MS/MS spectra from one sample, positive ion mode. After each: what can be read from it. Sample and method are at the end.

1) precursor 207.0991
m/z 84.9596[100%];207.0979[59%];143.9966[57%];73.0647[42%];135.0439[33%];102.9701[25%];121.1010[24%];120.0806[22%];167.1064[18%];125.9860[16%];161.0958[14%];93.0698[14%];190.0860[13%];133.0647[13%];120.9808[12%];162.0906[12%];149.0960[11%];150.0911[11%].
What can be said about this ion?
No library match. No formula scored well. Small ions: 162.0906 C10H12NO+, 150.0911 C9H12NO+, 93.0698 C7H9+, 73.0647 C4H9O+. Elutes at 3.2 min.

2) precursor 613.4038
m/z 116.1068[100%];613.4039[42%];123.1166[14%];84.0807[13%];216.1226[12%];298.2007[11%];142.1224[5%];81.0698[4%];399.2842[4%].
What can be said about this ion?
C32H57N2O9+; most likely C32H56N2O9 as [M+H]+. No structure assigned. Confidence 0.78. Elutes at 3.2 min.
Peak formulas, by exact mass: m/z 81.0698 C6H9+; m/z 84.0807 C5H10N+; m/z 116.1068 C6H14NO+; m/z 123.1166 C9H15+; m/z 142.1224 C8H16NO+; m/z 216.1226 C10H18NO4+; m/z 298.2007 C16H28NO4+; m/z 399.2842 C21H39N2O5+; m/z 613.4039 C32H57N2O9+ (precursor)

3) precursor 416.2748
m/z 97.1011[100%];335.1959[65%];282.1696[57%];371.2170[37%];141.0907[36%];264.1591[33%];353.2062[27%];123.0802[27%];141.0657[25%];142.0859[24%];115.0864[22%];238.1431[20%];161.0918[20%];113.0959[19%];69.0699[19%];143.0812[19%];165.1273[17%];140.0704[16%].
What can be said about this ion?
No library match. Formula candidates: C20H38N3O6+ (95% of fragment height). If right, neutral C20H37N3O6, [M+H]+. If C20H38N3O6+: fragments: 371.2170 C18H31N2O6+, 353.2062 C18H29N2O5+, 335.1959 C18H27N2O4+, 282.1696 C15H24NO4+, 238.1431 C13H20NO3+, 165.1273 C11H17O+, 161.0918 C6H13N2O3+, 143.0812 C6H11N2O2+, 142.0859 C7H12NO2+, 141.0907 C8H13O2+, 141.0657 C6H9N2O2+, 140.0704 C7H10NO2+, 123.0802 C8H11O+, 115.0864 C5H11N2O+, 113.0959 C7H13O+, 97.1011 C7H13+, 69.0699 C5H9+. Neutral losses: C2H7N to 371.2170. Elutes at 3.2 min.

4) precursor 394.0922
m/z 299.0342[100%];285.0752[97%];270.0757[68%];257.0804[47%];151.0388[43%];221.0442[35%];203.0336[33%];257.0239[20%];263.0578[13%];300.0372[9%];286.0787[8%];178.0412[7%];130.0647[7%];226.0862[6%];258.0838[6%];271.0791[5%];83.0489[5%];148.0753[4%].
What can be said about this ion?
C15H22Cl2N3O5+; most likely C15H18Cl2N2O5 as [M+NH4]+. No structure assigned. A better scan would help confirm this. Confidence 0.76. Elutes at 3.3 min.
Possible structures for C15H18Cl2N2O5 [M+NH4]+ (probability): CC(=O)Nc1ccc(C(O)C(COC(C)=O)NC(=O)C(Cl)Cl)cc1 (in silico): 0.14; other: 0.86
Peak formulas, by exact mass: m/z 83.0489 C5H7O+; m/z 130.0647 C9H8N+; m/z 148.0753 C9H10NO+; m/z 151.0388 C8H7O3+; m/z 178.0412 C10H9ClN+; m/z 257.0239 C11H11Cl2N2O+ (loss of C4H11NO4); m/z 257.0804 C12H16ClNO3+•; m/z 263.0578 C13H12ClN2O2+ (loss of C2H10ClNO3); m/z 270.0757 C9H18Cl2N3O2+ (loss of C6H4O3); m/z 285.0752 C13H16ClNO4+•; m/z 299.0342 C13H13Cl2N2O2+ (loss of C2H9NO3)

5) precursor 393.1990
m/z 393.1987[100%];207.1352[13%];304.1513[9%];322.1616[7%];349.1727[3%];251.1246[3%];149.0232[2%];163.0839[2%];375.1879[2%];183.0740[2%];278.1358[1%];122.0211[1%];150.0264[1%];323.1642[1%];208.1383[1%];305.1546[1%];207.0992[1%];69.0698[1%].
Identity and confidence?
Tentative composition C18H30N2NaO6+. Confidence 0.82. Elutes at 3.2 min.
Peak formulas, by exact mass: m/z 69.0698 C5H9+; m/z 122.0211 C4H5NNaO2+; m/z 149.0232 C8H5O3+; m/z 163.0839 C7H12N2NaO+; m/z 183.0740 C6H12N2NaO3+; m/z 207.0992 C10H16NaO3+ (loss of C8H14N2O3); m/z 207.1352 C11H20NaO2+ (loss of C7H10N2O4); m/z 251.1246 C12H20NaO4+ (loss of C6H10N2O2); m/z 278.1358 C13H21NNaO4+ (loss of C5H9NO2); m/z 304.1513 C15H23NNaO4+ (loss of C3H7NO2); m/z 322.1616 C15H25NNaO5+ (loss of C3H5NO); m/z 349.1727 C16H26N2NaO5+ (loss of C2H4O); m/z 375.1879 C18H28N2NaO5+ (loss of H2O); m/z 393.1987 C18H30N2NaO6+ (precursor)

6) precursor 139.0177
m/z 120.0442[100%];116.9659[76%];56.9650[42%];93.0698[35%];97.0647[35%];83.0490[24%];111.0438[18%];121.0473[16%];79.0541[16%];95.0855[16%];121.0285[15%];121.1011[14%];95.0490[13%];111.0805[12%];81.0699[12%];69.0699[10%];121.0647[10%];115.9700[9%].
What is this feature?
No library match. No formula scored well. Elutes at 3.4 min.

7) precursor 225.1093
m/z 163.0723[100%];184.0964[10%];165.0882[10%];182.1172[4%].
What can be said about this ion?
Tentative composition C10H18NaO4+. The call may need more than this one scan. Confidence 0.65. Elutes at 3.4 min.
Peak formulas, by exact mass: m/z 163.0723 C8H12NaO2+ (loss of C2H6O2); m/z 165.0882 C8H14NaO2+ (loss of C2H4O2)

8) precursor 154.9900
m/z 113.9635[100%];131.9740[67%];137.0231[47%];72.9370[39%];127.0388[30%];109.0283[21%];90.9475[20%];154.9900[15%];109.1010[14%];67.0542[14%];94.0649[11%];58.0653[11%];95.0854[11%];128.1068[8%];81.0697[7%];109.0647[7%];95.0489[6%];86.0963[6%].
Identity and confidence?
Reads as iron adduct ion (FeC4H7N2O+). Confidence 0.93. Elutes at 3.2 min.

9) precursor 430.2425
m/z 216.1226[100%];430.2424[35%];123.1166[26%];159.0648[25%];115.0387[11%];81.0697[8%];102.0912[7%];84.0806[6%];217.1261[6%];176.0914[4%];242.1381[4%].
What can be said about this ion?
[M+H]+ of C21H35NO8, probably COC(=O)CCC(=O)OCCN1C(C)(C)CC(OC(=O)CCC(=O)OC)CC1(C)C. Class: Carboxylic acids and derivatives. Confidence 0.78. Elutes at 3.4 min.
Possible structures for C21H35NO8 [M+H]+ (probability): COC(=O)CCC(=O)OCCN1C(C)(C)CC(OC(=O)CCC(=O)OC)CC1(C)C: 0.78; other: 0.22
Peak formulas, by exact mass: m/z 81.0697 C6H9+; m/z 84.0806 C5H10N+ tetrahydropyridinium (piperidine type); m/z 102.0912 C5H12NO+; m/z 115.0387 C5H7O3+; m/z 123.1166 C9H15+; m/z 159.0648 C7H11O4+; m/z 176.0914 C7H14NO4+; m/z 216.1226 C10H18NO4+; m/z 242.1381 C12H20NO4+ (loss of C9H16O4); m/z 430.2424 C21H36NO8+ (precursor)

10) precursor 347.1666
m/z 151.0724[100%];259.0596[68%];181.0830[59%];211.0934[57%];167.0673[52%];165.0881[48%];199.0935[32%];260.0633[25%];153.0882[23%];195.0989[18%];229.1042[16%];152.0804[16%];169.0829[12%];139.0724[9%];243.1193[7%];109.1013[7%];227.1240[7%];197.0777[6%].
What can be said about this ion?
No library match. No formula scored well. Small ions: 109.1013 C8H13+. Elutes at 3.2 min.

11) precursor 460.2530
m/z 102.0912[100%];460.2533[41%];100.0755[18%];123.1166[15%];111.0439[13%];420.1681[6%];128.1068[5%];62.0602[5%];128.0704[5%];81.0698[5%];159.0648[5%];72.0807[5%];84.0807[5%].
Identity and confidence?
C22H38NO9+; most likely C22H37NO9 as [M+H]+. No structure assigned. A better scan would help confirm this. Confidence 0.72. Elutes at 3.3 min.
Possible structures for C22H37NO9 [M+H]+ (probability): COC(=O)CCC(=O)OCCOC(=O)CCC(=O)OCCN1C(C)(C)CC(O)CC1(C)C (in silico): 0.13; other: 0.87
Peak formulas, by exact mass: m/z 62.0602 C2H8NO+; m/z 72.0807 C4H10N+; m/z 81.0698 C6H9+; m/z 84.0807 C5H10N+; m/z 100.0755 C5H10NO+; m/z 102.0912 C5H12NO+; m/z 111.0439 C6H7O2+; m/z 123.1166 C9H15+; m/z 128.0704 C6H10NO2+; m/z 128.1068 C7H14NO+; m/z 159.0648 C7H11O4+; m/z 460.2533 C22H38NO9+ (precursor)

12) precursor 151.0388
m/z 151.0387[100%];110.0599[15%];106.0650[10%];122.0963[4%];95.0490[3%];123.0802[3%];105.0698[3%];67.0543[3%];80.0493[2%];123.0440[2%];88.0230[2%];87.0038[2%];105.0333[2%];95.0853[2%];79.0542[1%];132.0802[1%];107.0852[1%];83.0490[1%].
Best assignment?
Composition C8H7O3+; not identified further. A better scan would help confirm this. Elutes at 3.2 min.

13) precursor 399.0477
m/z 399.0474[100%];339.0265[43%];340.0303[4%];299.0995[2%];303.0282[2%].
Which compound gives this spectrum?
C15H18Cl2N2NaO5+; most likely C15H18Cl2N2O5 as [M+Na]+. No structure assigned. This ion alone may not settle the call. Confidence 0.75. Elutes at 3.3 min.
Peak formulas, by exact mass: m/z 299.0995 C14H16N2NaO4+ (loss of CH2Cl2O); m/z 339.0265 C13H14Cl2N2NaO3+ (loss of C2H4O2); m/z 399.0474 C15H18Cl2N2NaO5+ (precursor)

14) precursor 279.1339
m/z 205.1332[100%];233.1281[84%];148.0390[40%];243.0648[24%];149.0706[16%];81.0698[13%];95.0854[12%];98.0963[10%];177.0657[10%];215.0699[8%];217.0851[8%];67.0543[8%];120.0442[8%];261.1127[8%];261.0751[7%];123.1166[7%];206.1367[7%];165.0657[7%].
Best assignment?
Tentative composition C14H19N2O4+. Confidence 0.69. Elutes at 3.2 min.
Peak formulas, by exact mass: m/z 67.0543 C5H7+; m/z 81.0698 C6H9+ (loss of C8H10N2O4); m/z 95.0854 C7H11+ (loss of C7H8N2O4); m/z 98.0963 C6H12N+ (loss of C8H7NO4); m/z 120.0442 C7H6NO+ (loss of C7H13NO3); m/z 123.1166 C9H15+ (loss of C5H4N2O4); m/z 148.0390 C8H6NO2+ (loss of C6H13NO2); m/z 149.0706 C8H9N2O+ (loss of C6H10O3); m/z 165.0657 C8H9N2O2+ (loss of C6H10O2); m/z 177.0657 C9H9N2O2+ (loss of C5H10O2); m/z 205.1332 C12H17N2O+ (loss of C2H2O3); m/z 215.0699 C13H11O3+ (loss of CH8N2O); m/z 217.0851 C13H13O3+ (loss of CH6N2O); m/z 233.1281 C13H17N2O2+ (loss of CH2O2)

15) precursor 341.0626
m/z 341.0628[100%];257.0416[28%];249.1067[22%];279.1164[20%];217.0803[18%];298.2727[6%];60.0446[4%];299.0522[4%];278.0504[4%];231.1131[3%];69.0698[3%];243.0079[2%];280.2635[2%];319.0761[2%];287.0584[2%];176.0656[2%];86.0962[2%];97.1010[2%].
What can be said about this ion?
Composition C16H14NaO7+; not identified further. A better scan would help confirm this. Elutes at 3.2 min.

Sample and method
Sample origin: Alternaria
Instrument: Q Exactive
Preparation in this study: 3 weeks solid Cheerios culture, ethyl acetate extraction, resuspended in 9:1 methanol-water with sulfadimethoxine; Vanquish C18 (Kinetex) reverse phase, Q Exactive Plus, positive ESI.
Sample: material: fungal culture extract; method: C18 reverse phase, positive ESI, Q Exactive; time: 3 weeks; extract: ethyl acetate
Study: Chemical and Genetic Fungal Diversity
Repository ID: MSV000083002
